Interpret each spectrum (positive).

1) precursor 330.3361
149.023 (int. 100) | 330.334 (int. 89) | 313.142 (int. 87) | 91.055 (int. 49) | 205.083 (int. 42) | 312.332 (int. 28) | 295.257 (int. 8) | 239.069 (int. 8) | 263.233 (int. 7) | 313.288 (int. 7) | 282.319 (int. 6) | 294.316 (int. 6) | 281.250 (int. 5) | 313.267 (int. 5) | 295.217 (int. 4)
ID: Ion formula probably C20H44NO2+. Much of the strong signal is not assigned to this ion. tR 2.9 min.

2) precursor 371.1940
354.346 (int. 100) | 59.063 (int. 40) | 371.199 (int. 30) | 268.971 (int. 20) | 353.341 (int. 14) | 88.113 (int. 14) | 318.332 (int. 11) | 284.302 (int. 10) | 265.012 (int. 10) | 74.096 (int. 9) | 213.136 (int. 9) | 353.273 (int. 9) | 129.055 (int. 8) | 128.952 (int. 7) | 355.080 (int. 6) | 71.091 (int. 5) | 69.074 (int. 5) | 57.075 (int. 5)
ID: Fragments with one fitting formula: 88.113 C5H14N+, 74.096 C4H12N+. No formula scored well. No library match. tR 2.9 min.

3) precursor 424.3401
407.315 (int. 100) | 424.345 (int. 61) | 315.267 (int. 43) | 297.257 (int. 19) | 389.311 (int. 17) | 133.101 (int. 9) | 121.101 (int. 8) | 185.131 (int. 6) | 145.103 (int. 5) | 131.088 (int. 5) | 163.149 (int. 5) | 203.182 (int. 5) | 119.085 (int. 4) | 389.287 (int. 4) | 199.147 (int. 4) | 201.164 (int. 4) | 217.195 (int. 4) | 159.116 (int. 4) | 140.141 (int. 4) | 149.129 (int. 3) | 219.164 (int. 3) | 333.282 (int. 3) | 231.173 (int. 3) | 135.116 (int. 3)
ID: Ion C25H46NO4+, likely [M+NH4]+ of C25H42O4; structure open. tR 2.9 min.
Peak formulas, by exact mass: 119.085 = C9H11+; 121.101 = C9H13+; 133.101 = C10H13+; 199.147 = C15H19+; 201.164 = C15H21+; 297.257 = C22H33+; 315.267 = C22H35O+; 407.315 = C25H43O4+ (loss of NH3); 424.345 = precursor

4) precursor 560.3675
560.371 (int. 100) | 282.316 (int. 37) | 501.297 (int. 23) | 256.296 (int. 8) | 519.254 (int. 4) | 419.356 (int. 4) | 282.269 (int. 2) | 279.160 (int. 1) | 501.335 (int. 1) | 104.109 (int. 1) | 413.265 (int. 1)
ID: Ion C27H56NNaO7P+, likely [M+Na]+ of C27H56NO7P; structure open. This scan alone may not settle the call. tR 2.9 min.
Peak formulas, by exact mass: 282.316 = C19H40N+; 501.297 = C24H47NaO7P+ (loss of C3H9N); 560.371 = precursor

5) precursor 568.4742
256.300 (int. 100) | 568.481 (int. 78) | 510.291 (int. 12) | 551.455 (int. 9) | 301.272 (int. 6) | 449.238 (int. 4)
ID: Ion formula probably C30H66NO8+. Class: Organooxygen compounds. This scan alone may not settle the call. tR 2.9 min.
Peak formulas, by exact mass: 256.300 = C17H38N+; 301.272 = C18H37O3+; 551.455 = C30H63O8+ (loss of NH3); 568.481 = precursor

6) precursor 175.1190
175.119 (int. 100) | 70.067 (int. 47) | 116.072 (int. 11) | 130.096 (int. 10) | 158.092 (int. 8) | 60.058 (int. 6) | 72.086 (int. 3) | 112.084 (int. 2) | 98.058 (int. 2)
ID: Ion formula C6H15N4O2+; adduct and structure open. This scan alone may not settle the call. tR 2.9 min.

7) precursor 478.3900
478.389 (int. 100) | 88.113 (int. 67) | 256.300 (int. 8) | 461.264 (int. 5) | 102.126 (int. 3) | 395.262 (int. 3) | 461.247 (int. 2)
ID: Ion formula C29H52NO4+; adduct and structure open. This scan alone may not settle the call. tR 2.9 min.

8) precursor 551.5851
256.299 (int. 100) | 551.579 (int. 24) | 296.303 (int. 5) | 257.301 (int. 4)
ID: Formula candidates: C36H75N2O+ (score 0.16, explains 49%). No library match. tR 2.9 min.

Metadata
Organism: Mus musculus
Sample metadata: strain: C57BL/6; time: 16 weeks of age; material: dorsal root ganglia; treatment: high-fat diet plus streptozotocin
Study: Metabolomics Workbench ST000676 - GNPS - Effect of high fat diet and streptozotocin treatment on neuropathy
